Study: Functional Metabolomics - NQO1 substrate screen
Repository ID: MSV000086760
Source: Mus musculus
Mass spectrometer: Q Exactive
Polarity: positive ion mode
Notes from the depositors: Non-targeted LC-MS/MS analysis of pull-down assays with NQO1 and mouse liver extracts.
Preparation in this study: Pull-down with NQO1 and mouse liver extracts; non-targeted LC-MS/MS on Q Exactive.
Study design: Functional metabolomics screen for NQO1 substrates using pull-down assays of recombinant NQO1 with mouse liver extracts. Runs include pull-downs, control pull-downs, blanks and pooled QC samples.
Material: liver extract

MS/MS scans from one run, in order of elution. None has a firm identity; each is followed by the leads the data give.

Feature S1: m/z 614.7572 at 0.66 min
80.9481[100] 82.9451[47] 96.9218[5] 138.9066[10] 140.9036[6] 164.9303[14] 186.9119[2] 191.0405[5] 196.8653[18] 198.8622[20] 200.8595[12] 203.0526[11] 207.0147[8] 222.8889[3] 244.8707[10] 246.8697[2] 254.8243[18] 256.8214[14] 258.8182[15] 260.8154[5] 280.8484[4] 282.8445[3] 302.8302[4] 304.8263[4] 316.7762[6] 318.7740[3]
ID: Reads as inorganic or metal-containing ion.

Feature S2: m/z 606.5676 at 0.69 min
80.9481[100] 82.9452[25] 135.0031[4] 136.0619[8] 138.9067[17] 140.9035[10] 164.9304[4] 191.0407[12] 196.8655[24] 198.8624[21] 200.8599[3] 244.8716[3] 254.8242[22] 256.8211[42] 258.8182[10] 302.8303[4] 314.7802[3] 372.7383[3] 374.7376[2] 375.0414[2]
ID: Reads as inorganic or metal-containing ion.

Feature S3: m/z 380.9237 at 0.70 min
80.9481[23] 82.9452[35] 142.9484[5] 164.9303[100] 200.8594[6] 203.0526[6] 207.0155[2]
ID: Reads as inorganic or metal-containing ion.
